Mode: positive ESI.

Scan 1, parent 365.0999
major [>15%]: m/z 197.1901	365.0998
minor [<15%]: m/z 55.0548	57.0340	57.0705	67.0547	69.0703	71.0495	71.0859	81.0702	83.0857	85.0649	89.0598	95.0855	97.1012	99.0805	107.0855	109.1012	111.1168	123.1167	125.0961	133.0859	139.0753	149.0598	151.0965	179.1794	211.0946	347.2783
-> Ion C19H18NaO6+, likely [M+Na]+ of C19H18O6; structure open. Confidence 0.76. tR 3.7 min.
Fragment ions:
  55.0548 = C4H7+
  57.0340 = C3H5O+
  57.0705 = C4H9+
  67.0547 = C5H7+
  69.0703 = C5H9+
  71.0495 = C4H7O+
  71.0859 = C5H11+
  81.0702 = C6H9+
  83.0857 = C6H11+
  85.0649 = C5H9O+
  89.0598 = C4H9O2+
  95.0855 = C7H11+
  97.1012 = C7H13+
  99.0805 = C6H11O+
  107.0855 = C8H11+
  109.1012 = C8H13+
  125.0961 = C8H13O+
  139.0753 = C8H11O2+
  149.0598 = C9H9O2+
  365.0998 = C19H18NaO6+ (precursor)

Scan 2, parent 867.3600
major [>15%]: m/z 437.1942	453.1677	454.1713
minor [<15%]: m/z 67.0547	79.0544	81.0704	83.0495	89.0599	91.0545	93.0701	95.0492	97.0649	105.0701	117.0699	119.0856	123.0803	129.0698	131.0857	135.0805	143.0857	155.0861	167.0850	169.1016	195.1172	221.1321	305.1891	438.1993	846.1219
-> Fragments with one fitting formula: 131.0857 C10H11+, 129.0698 C10H9+, 119.0856 C9H11+, 117.0699 C9H9+, 105.0701 C8H9+, 93.0701 C7H9+, 91.0545 C7H7+, 89.0599 C4H9O2+. No formula scored well. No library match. tR 3.7 min.

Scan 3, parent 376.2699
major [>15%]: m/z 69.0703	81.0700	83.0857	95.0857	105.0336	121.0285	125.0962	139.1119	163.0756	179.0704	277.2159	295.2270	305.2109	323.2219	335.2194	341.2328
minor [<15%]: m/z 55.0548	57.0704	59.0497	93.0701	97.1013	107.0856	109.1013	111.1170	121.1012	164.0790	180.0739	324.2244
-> Ion C19H38NO6+, likely [M+NH4]+ of C19H34O6; structure open. Confidence 0.84. tR 3.7 min.
Fragment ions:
  55.0548 = C4H7+
  57.0704 = C4H9+
  59.0497 = C3H7O+
  69.0703 = C5H9+
  81.0700 = C6H9+
  83.0857 = C6H11+
  93.0701 = C7H9+
  95.0857 = C7H11+
  97.1013 = C7H13+
  105.0336 = C7H5O+
  107.0856 = C8H11+
  109.1013 = C8H13+
  111.1170 = C8H15+
  121.0285 = C7H5O2+
  121.1012 = C9H13+
  125.0962 = C8H13O+
  139.1119 = C9H15O+
  163.0756 = C10H11O2+
  179.0704 = C10H11O3+ (loss of C9H27NO3)
  277.2159 = C18H29O2+ (loss of CH9NO4)
  295.2270 = C18H31O3+ (loss of CH7NO3)
  305.2109 = C19H29O3+ (loss of H9NO3)
  323.2219 = C19H31O4+ (loss of 2 H2O + NH3)
  341.2328 = C19H33O5+ (loss of H2O + NH3)

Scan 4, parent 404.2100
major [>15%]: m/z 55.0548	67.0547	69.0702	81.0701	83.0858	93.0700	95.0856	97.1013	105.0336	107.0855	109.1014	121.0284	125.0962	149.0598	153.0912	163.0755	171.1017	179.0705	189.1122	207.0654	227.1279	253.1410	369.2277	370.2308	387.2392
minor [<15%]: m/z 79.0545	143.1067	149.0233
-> Fragments with one fitting formula: 109.1014 C8H13+, 107.0855 C8H11+, 97.1013 C7H13+, 95.0856 C7H11+, 93.0700 C7H9+, 83.0858 C6H11+, 81.0701 C6H9+, 79.0545 C6H7+, 69.0702 C5H9+, 67.0547 C5H7+, 55.0548 C4H7+. No formula scored well. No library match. tR 3.7 min.

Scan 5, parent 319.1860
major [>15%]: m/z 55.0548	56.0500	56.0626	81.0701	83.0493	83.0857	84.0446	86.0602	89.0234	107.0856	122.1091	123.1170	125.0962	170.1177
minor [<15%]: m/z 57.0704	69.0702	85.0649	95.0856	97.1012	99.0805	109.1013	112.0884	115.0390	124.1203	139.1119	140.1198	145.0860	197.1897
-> Ion C14H27N2O6+, likely [M+NH4]+ of C14H23NO6; structure open. Another ion of the same compound would help confirm this. Confidence 0.80. tR 3.7 min.
Fragment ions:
  55.0548 = C4H7+
  56.0500 = C3H6N+
  57.0704 = C4H9+
  69.0702 = C5H9+
  81.0701 = C6H9+
  83.0493 = C5H7O+
  83.0857 = C6H11+
  84.0446 = C4H6NO+
  85.0649 = C5H9O+
  86.0602 = C4H8NO+
  89.0234 = C3H5O3+
  95.0856 = C7H11+
  97.1012 = C7H13+
  99.0805 = C6H11O+
  107.0856 = C8H11+
  109.1013 = C8H13+
  115.0390 = C5H7O3+
  123.1170 = C9H15+ (loss of C5H12N2O6)
  125.0962 = C8H13O+ (loss of C6H14N2O5)
  139.1119 = C9H15O+ (loss of C5H12N2O5)
  145.0860 = C7H13O3+ (loss of C7H14N2O3)
  170.1177 = C9H16NO2+ (loss of C5H11NO4)
  197.1897 = C13H25O+ (loss of CH2N2O5)

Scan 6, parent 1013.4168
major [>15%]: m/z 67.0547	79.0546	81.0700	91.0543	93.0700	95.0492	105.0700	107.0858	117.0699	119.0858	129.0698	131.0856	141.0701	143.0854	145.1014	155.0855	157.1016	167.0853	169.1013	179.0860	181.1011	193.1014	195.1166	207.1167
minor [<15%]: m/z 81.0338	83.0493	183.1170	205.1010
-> Fragments with one fitting formula: 169.1013 C13H13+, 157.1016 C12H13+, 155.0855 C12H11+, 145.1014 C11H13+, 143.0854 C11H11+, 141.0701 C11H9+, 131.0856 C10H11+, 129.0698 C10H9+, 119.0858 C9H11+, 117.0699 C9H9+, 107.0858 C8H11+, 105.0700 C8H9+, 93.0700 C7H9+, 91.0543 C7H7+, 81.0700 C6H9+, 81.0338 C5H5O+, 79.0546 C6H7+, 67.0547 C5H7+. Commonly read as 91.0543 (benzyl or tropylium), though other structures fit. No formula scored well. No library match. tR 3.8 min.

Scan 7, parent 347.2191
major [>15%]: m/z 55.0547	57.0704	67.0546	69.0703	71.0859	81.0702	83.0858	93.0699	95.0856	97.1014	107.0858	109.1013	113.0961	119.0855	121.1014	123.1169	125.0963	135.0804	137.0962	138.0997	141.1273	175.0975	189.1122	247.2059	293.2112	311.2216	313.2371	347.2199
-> Ion C19H32NaO4+, likely [M+Na]+ of C19H32O4; structure open. This scan alone may not settle the call. Confidence 0.75. tR 3.8 min.
Fragment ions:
  55.0547 = C4H7+
  57.0704 = C4H9+
  67.0546 = C5H7+
  69.0703 = C5H9+
  71.0859 = C5H11+
  81.0702 = C6H9+
  83.0858 = C6H11+
  93.0699 = C7H9+
  95.0856 = C7H11+
  97.1014 = C7H13+
  107.0858 = C8H11+
  109.1013 = C8H13+
  113.0961 = C7H13O+
  119.0855 = C9H11+
  121.1014 = C9H13+
  123.1169 = C9H15+
  125.0963 = C8H13O+
  135.0804 = C9H11O+
  137.0962 = C9H13O+
  141.1273 = C9H17O+
  175.0975 = C8H15O4+ (loss of C11H17Na)
  189.1122 = C9H17O4+ (loss of C10H15Na)
  247.2059 = C17H27O+ (loss of C2H5NaO3)
  293.2112 = C18H29O3+ (loss of CH3NaO)
  311.2216 = C18H31O4+ (loss of CHNa)
  347.2199 = C19H32NaO4+ (precursor)

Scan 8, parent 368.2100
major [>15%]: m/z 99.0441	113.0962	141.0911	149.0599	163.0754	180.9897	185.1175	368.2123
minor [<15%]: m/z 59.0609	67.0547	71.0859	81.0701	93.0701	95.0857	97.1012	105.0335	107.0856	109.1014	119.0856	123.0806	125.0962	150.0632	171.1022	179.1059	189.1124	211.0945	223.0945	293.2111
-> Fragments with one fitting formula: 119.0856 C9H11+, 109.1014 C8H13+, 107.0856 C8H11+, 97.1012 C7H13+, 95.0857 C7H11+, 93.0701 C7H9+, 81.0701 C6H9+, 71.0859 C5H11+, 67.0547 C5H7+, 59.0609 C2H7N2+. Formula candidates: C16H34NO6S+ (score 0.21, explains 83%). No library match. tR 3.8 min.

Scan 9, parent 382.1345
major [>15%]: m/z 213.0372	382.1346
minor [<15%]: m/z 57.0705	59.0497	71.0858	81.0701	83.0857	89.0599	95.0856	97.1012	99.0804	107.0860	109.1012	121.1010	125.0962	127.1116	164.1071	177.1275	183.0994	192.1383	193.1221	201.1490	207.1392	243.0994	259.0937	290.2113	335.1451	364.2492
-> Fragments with one fitting formula: 121.1010 C9H13+, 109.1012 C8H13+, 107.0860 C8H11+, 97.1012 C7H13+, 95.0856 C7H11+, 89.0599 C4H9O2+, 83.0857 C6H11+, 81.0701 C6H9+, 71.0858 C5H11+, 59.0497 C3H7O+, 57.0705 C4H9+. Commonly read as 89.0599 (polyethylene glycol unit), though other structures fit. No formula scored well. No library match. tR 3.8 min.

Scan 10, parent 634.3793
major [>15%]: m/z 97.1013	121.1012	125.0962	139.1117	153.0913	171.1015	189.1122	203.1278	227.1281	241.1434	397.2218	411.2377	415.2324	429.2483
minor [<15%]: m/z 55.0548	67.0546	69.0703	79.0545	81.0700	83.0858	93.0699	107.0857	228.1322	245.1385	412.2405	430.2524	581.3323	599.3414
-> Ion formula probably C31H56NO12+. tR 3.8 min.
Fragment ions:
  55.0548 = C4H7+
  67.0546 = C5H7+
  69.0703 = C5H9+
  79.0545 = C6H7+
  81.0700 = C6H9+
  83.0858 = C6H11+
  93.0699 = C7H9+
  97.1013 = C7H13+
  107.0857 = C8H11+
  121.1012 = C9H13+
  125.0962 = C8H13O+
  139.1117 = C9H15O+
  153.0913 = C9H13O2+
  171.1015 = C9H15O3+
  189.1122 = C9H17O4+
  203.1278 = C10H19O4+
  227.1281 = C12H19O4+
  241.1434 = C13H21O4+
  245.1385 = C12H21O5+
  397.2218 = C21H33O7+
  411.2377 = C22H35O7+
  415.2324 = C21H35O8+
  429.2483 = C22H37O8+
  581.3323 = C31H49O10+ (loss of 2 H2O + NH3)
  599.3414 = C31H51O11+ (loss of H2O + NH3)

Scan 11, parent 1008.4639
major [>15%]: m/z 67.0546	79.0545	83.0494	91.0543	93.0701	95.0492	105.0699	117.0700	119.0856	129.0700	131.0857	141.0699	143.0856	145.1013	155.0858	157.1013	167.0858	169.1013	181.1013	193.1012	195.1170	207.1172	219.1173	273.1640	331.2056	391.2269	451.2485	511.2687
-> Fragments with one fitting formula: 169.1013 C13H13+, 157.1013 C12H13+, 155.0858 C12H11+, 145.1013 C11H13+, 143.0856 C11H11+, 141.0699 C11H9+, 131.0857 C10H11+, 129.0700 C10H9+, 119.0856 C9H11+, 117.0700 C9H9+, 105.0699 C8H9+, 93.0701 C7H9+, 91.0543 C7H7+, 83.0494 C5H7O+, 79.0545 C6H7+, 67.0546 C5H7+. Commonly read as 91.0543 (benzyl or tropylium), though other structures fit. No formula scored well. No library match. tR 3.8 min.

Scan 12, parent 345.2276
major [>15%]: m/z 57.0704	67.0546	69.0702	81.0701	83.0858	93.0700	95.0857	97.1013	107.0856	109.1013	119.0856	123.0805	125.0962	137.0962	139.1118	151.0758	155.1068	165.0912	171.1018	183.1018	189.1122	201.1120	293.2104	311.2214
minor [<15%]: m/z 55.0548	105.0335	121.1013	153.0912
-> Ion formula probably C18H33O6+. Confidence 0.87. tR 3.8 min.
Fragment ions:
  55.0548 = C4H7+
  57.0704 = C4H9+
  67.0546 = C5H7+
  69.0702 = C5H9+
  81.0701 = C6H9+
  83.0858 = C6H11+
  93.0700 = C7H9+
  95.0857 = C7H11+
  97.1013 = C7H13+
  105.0335 = C7H5O+
  107.0856 = C8H11+
  109.1013 = C8H13+
  119.0856 = C9H11+
  121.1013 = C9H13+
  123.0805 = C8H11O+
  125.0962 = C8H13O+
  137.0962 = C9H13O+
  139.1118 = C9H15O+
  151.0758 = C9H11O2+ (loss of C9H22O4)
  153.0912 = C9H13O2+ (loss of C9H20O4)
  155.1068 = C9H15O2+ (loss of C9H18O4)
  165.0912 = C10H13O2+ (loss of C8H20O4)
  171.1018 = C9H15O3+ (loss of C9H18O3)
  183.1018 = C10H15O3+ (loss of C8H18O3)
  189.1122 = C9H17O4+ (loss of C9H16O2)
  201.1120 = C10H17O4+ (loss of C8H16O2)

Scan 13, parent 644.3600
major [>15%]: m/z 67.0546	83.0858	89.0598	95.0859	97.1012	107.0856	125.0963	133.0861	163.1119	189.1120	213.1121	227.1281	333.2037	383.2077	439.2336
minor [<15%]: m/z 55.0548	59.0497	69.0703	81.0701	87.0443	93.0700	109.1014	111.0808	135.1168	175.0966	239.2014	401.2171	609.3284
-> Fragments with one fitting formula: 135.1168 C10H15+, 111.0808 C7H11O+, 109.1014 C8H13+, 107.0856 C8H11+, 97.1012 C7H13+, 95.0859 C7H11+, 93.0700 C7H9+, 89.0598 C4H9O2+, 87.0443 C4H7O2+, 83.0858 C6H11+, 81.0701 C6H9+, 69.0703 C5H9+, 67.0546 C5H7+, 59.0497 C3H7O+, 55.0548 C4H7+. Commonly read as 89.0598 (polyethylene glycol unit), though other structures fit. No formula scored well. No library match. tR 3.8 min.

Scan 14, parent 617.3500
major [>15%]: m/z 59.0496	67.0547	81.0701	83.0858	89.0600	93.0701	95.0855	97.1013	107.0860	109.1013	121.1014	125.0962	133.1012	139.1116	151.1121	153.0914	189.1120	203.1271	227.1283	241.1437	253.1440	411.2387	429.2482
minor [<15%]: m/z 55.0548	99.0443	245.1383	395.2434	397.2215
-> Ion formula probably C31H53O12+. tR 3.8 min.
Fragment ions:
  55.0548 = C4H7+
  59.0496 = C3H7O+
  67.0547 = C5H7+
  81.0701 = C6H9+
  83.0858 = C6H11+
  89.0600 = C4H9O2+
  93.0701 = C7H9+
  95.0855 = C7H11+
  97.1013 = C7H13+
  99.0443 = C5H7O2+
  107.0860 = C8H11+
  109.1013 = C8H13+
  121.1014 = C9H13+
  125.0962 = C8H13O+
  133.1012 = C10H13+
  139.1116 = C9H15O+
  151.1121 = C10H15O+
  153.0914 = C9H13O2+
  189.1120 = C9H17O4+
  203.1271 = C10H19O4+
  227.1283 = C12H19O4+
  241.1437 = C13H21O4+
  245.1383 = C12H21O5+
  253.1440 = C14H21O4+
  395.2434 = C22H35O6+
  397.2215 = C21H33O7+
  411.2387 = C22H35O7+
  429.2482 = C22H37O8+ (loss of C9H16O4)

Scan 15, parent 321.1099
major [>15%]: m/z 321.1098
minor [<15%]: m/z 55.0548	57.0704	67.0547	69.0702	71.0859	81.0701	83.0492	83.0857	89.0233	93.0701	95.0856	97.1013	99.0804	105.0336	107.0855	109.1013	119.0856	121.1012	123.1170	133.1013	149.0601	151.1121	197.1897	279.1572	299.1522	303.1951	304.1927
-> Ion formula probably C15H22KO5+. Confidence 0.81. tR 3.8 min.
Fragment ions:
  55.0548 = C4H7+
  57.0704 = C4H9+
  67.0547 = C5H7+
  69.0702 = C5H9+
  71.0859 = C5H11+
  81.0701 = C6H9+
  83.0492 = C5H7O+
  83.0857 = C6H11+
  89.0233 = C3H5O3+
  93.0701 = C7H9+
  95.0856 = C7H11+
  97.1013 = C7H13+
  99.0804 = C6H11O+
  105.0336 = C7H5O+
  107.0855 = C8H11+
  109.1013 = C8H13+
  119.0856 = C9H11+
  121.1012 = C9H13+
  123.1170 = C9H15+ (loss of C6H7KO5)
  133.1013 = C10H13+ (loss of C5H9KO5)
  149.0601 = C9H9O2+ (loss of C6H13KO3)
  151.1121 = C10H15O+ (loss of C5H7KO4)
  321.1098 = C15H22KO5+ (precursor)

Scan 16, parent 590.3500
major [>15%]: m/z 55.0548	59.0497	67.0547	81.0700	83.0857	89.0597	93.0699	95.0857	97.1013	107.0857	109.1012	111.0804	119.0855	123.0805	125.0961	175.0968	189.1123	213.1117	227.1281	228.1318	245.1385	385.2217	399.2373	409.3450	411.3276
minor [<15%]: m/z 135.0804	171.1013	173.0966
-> Fragments with one fitting formula: 119.0855 C9H11+, 109.1012 C8H13+, 107.0857 C8H11+, 97.1013 C7H13+, 95.0857 C7H11+, 93.0699 C7H9+, 89.0597 C4H9O2+, 83.0857 C6H11+, 81.0700 C6H9+, 67.0547 C5H7+, 59.0497 C3H7O+, 55.0548 C4H7+. Commonly read as 89.0597 (polyethylene glycol unit), though other structures fit. No formula scored well. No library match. tR 3.8 min.

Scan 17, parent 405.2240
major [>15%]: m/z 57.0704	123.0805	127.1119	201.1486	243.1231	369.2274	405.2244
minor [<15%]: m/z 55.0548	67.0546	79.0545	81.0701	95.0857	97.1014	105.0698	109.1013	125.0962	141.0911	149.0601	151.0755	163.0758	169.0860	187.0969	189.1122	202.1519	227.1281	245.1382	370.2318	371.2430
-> Ion formula probably C21H34NaO6+. Another ion of the same compound would help confirm this. Confidence 0.68. tR 3.8 min.
Fragment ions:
  55.0548 = C4H7+
  57.0704 = C4H9+
  67.0546 = C5H7+
  79.0545 = C6H7+
  81.0701 = C6H9+
  95.0857 = C7H11+
  97.1014 = C7H13+
  105.0698 = C8H9+
  109.1013 = C8H13+
  123.0805 = C8H11O+
  125.0962 = C8H13O+
  127.1119 = C8H15O+
  141.0911 = C8H13O2+
  149.0601 = C9H9O2+
  151.0755 = C9H11O2+
  163.0758 = C10H11O2+
  169.0860 = C9H13O3+
  187.0969 = C9H15O4+
  189.1122 = C9H17O4+
  201.1486 = C11H21O3+
  227.1281 = C12H19O4+ (loss of C9H15NaO2)
  243.1231 = C12H19O5+ (loss of C9H15NaO)
  245.1382 = C12H21O5+ (loss of C9H13NaO)
  369.2274 = C20H33O6+ (loss of CHNa)
  405.2244 = C21H34NaO6+ (precursor)

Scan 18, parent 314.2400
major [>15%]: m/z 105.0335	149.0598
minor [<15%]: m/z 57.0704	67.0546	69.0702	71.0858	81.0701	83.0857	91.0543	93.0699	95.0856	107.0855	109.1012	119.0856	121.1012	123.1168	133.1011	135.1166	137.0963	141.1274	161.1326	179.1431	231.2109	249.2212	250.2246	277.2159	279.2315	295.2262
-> Ion formula probably C18H33O4+. The selected precursor is its M+1 isotope peak. Confidence 0.87. tR 3.8 min.

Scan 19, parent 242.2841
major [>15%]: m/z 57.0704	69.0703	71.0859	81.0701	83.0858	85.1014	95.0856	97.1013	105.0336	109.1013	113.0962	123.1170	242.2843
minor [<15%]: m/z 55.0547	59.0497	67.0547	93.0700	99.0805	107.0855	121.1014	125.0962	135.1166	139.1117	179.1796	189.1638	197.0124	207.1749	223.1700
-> The ion is C16H36N+. tR 3.8 min.

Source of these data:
Source: Homo sapiens
Instrument: Q Exactive
Sample: material: oral cavity swab; time: day 7; extract: ethanol-water (9:1); method: C18 reverse phase, positive ESI, Q Exactive
